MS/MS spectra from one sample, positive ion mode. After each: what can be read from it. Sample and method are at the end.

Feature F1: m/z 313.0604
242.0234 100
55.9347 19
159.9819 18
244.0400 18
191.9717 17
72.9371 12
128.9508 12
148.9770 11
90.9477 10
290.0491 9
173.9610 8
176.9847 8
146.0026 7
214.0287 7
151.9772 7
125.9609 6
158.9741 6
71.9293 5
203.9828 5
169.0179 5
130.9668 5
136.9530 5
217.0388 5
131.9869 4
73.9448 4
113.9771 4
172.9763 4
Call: Reads as inorganic or metal-containing ion. Estimated probability 0.80. RT 4.4 min.

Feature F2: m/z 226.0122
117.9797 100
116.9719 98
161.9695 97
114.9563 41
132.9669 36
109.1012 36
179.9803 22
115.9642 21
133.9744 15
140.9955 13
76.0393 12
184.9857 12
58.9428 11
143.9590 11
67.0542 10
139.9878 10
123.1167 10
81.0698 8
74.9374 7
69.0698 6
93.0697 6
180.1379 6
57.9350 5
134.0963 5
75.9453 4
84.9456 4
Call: Reads as inorganic or metal-containing ion. Estimated probability 0.80. RT 4.4 min.

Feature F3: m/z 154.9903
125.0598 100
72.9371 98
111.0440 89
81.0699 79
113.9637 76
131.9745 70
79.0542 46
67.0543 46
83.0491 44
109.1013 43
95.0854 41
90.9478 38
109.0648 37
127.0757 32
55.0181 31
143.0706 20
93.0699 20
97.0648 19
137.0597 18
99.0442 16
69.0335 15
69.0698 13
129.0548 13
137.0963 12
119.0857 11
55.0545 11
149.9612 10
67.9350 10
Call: Probably not a sample metabolite as such: iron adduct ion, FeC4H7N2O+. Estimated probability 0.89. RT 4.4 min.

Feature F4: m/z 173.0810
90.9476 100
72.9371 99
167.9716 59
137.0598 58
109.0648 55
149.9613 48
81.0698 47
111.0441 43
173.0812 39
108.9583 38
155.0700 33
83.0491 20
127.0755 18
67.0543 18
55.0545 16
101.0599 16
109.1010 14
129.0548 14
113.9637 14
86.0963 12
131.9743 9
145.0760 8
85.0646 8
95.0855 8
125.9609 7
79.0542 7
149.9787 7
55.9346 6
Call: Losses from the precursor: H2O to 155.0700, 2 H2O to 137.0598, CH2O2 to 127.0755, CH2O2 + H2O to 109.0648. Fragments with one fitting formula: 155.0700 C8H11O3+, 145.0760 C9H9N2+, 129.0548 C6H9O3+, 127.0755 C7H11O2+, 111.0441 C6H7O2+, 109.0648 C7H9O+, 101.0599 C5H9O2+, 95.0855 C7H11+, 85.0646 C5H9O+, 83.0491 C5H7O+, 81.0698 C6H9+, 79.0542 C6H7+, 67.0543 C5H7+, 55.0545 C4H7+. RT 4.4 min.

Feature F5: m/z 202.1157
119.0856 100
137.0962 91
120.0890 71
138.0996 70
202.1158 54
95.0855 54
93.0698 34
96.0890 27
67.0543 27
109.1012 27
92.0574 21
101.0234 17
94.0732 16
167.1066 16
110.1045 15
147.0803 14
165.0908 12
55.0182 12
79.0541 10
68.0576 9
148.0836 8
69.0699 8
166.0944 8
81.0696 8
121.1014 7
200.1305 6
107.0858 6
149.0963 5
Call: C10H17O4+; most likely C10H16O4 as [M+H]+. No structure assigned. The selected precursor is its M+1 isotope peak. Estimated probability 0.79. RT 4.4 min.

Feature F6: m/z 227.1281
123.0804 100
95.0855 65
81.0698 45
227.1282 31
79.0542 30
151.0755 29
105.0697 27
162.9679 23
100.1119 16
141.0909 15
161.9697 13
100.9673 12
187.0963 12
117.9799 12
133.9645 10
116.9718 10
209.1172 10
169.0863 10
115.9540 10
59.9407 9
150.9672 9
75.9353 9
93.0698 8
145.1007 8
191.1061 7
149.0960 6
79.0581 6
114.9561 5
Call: C12H19O4+; most likely C12H18O4 as [M+H]+. No structure assigned. Estimated probability 0.83. RT 4.5 min.
Assigned peaks: m/z 227.1282 C12H19O4+ precursor; m/z 209.1172 C12H17O3+ loss of H2O; m/z 191.1061 C12H15O2+ loss of 2 H2O; m/z 187.0963 C9H15O4+ loss of C3H4; m/z 169.0863 C9H13O3+ loss of C3H6O; m/z 151.0755 C9H11O2+ loss of C3H8O2; m/z 149.0960 C10H13O+ loss of C2H6O3; m/z 145.1007 C11H13+ loss of CH6O4; m/z 141.0909 C8H13O2+ loss of C4H6O2; m/z 123.0804 C8H11O+ loss of C4H8O3; m/z 105.0697 C8H9+ loss of C4H10O4; m/z 95.0855 C7H11+ loss of C5H8O4; m/z 93.0698 C7H9+ loss of C5H10O4; m/z 81.0698 C6H9+ loss of C6H10O4; m/z 79.0542 C6H7+ loss of C6H12O4

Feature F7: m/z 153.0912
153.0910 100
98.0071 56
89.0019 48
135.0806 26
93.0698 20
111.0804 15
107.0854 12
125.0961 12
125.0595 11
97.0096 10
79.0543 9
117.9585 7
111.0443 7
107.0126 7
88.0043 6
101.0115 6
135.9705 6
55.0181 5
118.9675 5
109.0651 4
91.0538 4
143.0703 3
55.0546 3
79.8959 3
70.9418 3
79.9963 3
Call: Ion formula C9H13O2+; adduct and structure open. RT 4.5 min.

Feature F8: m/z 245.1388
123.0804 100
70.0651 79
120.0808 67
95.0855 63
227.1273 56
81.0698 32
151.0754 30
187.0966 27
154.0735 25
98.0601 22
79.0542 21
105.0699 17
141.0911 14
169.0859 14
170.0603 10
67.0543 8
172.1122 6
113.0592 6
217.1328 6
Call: Losses from the precursor: H2O to 227.1273. Fragments with one fitting formula: 172.1122 C12H14N+, 169.0859 C9H13O3+, 141.0911 C8H13O2+, 123.0804 C8H11O+, 113.0592 C6H9O2+, 98.0601 C5H8NO+, 95.0855 C7H11+, 81.0698 C6H9+, 79.0542 C6H7+, 70.0651 C4H8N+, 67.0543 C5H7+. Commonly read as 70.0651 (proline immonium), though other structures fit. RT 4.5 min.

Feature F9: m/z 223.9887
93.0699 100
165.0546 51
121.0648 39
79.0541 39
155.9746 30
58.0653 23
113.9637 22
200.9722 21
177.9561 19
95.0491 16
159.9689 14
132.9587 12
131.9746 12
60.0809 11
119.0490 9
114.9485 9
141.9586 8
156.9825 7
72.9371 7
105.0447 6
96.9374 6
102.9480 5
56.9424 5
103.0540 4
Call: No annotation. RT 4.5 min.

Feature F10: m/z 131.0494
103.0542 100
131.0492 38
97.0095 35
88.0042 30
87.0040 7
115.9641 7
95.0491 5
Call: [M+H-H2O]+ of C9H8O2; a weak lead is Cinnamic acid, O=C(O)C=Cc1ccccc1 or something close to it. Estimated probability 0.62. RT 4.5 min.
Candidates for C9H8O2 [M+H-H2O]+, with the chance of each: 0.34 Cinnamic acid, O=C(O)C=Cc1ccccc1; 0.66 none of these
Assigned peaks: m/z 131.0492 C9H7O+ precursor; m/z 103.0542 C8H7+ loss of CO

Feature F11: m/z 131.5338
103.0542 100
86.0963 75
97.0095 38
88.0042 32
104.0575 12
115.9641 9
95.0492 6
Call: Unknown. RT 4.5 min.

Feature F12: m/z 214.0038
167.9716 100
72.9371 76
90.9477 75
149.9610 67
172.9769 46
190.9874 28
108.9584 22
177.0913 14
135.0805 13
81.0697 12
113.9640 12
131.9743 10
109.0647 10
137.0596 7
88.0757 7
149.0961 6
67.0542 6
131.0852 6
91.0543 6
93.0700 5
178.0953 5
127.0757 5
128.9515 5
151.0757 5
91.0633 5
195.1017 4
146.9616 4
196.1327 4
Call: Reads as inorganic or metal-containing ion. Estimated probability 0.80. RT 4.5 min.

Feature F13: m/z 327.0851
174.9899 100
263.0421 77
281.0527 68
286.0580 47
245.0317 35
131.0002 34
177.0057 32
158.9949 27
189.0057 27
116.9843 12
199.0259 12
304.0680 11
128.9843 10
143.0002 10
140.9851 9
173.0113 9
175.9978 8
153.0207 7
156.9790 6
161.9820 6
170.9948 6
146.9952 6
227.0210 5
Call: Probably not a sample metabolite as such: nickel adduct ion, NiC13H21N2O4+. Estimated probability 0.56. RT 4.5 min.

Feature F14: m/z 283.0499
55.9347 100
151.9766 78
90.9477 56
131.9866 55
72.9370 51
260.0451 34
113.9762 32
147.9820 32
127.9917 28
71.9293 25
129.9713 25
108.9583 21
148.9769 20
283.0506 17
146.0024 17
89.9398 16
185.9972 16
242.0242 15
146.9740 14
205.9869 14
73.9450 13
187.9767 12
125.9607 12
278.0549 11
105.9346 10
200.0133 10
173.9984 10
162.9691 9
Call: Reads as inorganic or metal-containing ion. Estimated probability 0.80. RT 4.5 min.

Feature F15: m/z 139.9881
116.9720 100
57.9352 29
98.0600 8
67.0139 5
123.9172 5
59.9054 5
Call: Reads as inorganic or metal-containing ion. A better scan would help confirm this. Estimated probability 0.78. RT 4.6 min.

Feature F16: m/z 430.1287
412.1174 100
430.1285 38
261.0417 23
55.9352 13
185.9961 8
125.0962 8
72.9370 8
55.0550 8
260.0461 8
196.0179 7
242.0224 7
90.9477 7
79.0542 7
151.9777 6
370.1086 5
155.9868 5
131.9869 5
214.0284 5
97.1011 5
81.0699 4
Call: Losses from the precursor: H2O to 412.1174. Fragments with one fitting formula: 125.0962 C8H13O+, 79.0542 C6H7+. RT 4.6 min.

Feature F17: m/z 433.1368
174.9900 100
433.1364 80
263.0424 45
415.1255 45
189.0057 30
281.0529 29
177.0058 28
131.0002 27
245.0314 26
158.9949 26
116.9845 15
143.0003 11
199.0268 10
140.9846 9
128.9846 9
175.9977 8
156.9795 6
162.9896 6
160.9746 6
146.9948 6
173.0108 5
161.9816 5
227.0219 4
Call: Best ion formula, uncertain: C22H22N2NaO6+. This ion alone may not settle the call. Estimated probability 0.84. RT 4.6 min.
Assigned peaks: m/z 433.1364 C22H22N2NaO6+ precursor; m/z 415.1255 C22H20N2NaO5+ loss of H2O; m/z 281.0529 C13H10N2NaO4+ loss of C9H12O2; m/z 263.0424 C13H8N2NaO3+ loss of C9H14O3

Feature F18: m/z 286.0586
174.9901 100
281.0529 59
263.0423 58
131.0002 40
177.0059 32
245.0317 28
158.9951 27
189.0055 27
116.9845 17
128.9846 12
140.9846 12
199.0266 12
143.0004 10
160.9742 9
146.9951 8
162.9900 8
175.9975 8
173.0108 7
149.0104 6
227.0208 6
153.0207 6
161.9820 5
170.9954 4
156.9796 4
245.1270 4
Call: Probably not a sample metabolite as such: nickel adduct ion, NiC11H18NO4+. Estimated probability 0.62. RT 4.6 min.

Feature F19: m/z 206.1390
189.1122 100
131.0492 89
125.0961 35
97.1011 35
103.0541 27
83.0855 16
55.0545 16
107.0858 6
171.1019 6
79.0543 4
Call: Tentatively Azelaic acid, O=C(O)CCCCCCCC(=O)O (C9H16O4, [M+NH4]+). Estimated probability 0.67. RT 4.6 min.
Candidates for C9H16O4 [M+NH4]+, with the chance of each: 0.67 Azelaic acid, O=C(O)CCCCCCCC(=O)O; 0.04 Nonate, CCCCCC(CC(=O)O)C(=O)O; 0.29 none of these
Assigned peaks: m/z 189.1122 C9H17O4+ loss of NH3; m/z 171.1019 C9H15O3+ loss of H2O + NH3; m/z 125.0961 C8H13O+ loss of CH7NO3; m/z 107.0858 C8H11+ loss of CH9NO4; m/z 103.0541 C8H7+ loss of CH13NO4; m/z 97.1011 C7H13+ loss of C2H7NO4; m/z 83.0855 C6H11+ loss of C3H9NO4; m/z 79.0543 C6H7+ loss of C3H13NO4; m/z 55.0545 C4H7+ loss of C5H13NO4

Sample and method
Sample origin: Mus musculus
Mass spectrometer: Q Exactive
Material: blood serum
Extract: 70% methanol
Study: BAAT knockout mouse metabolome
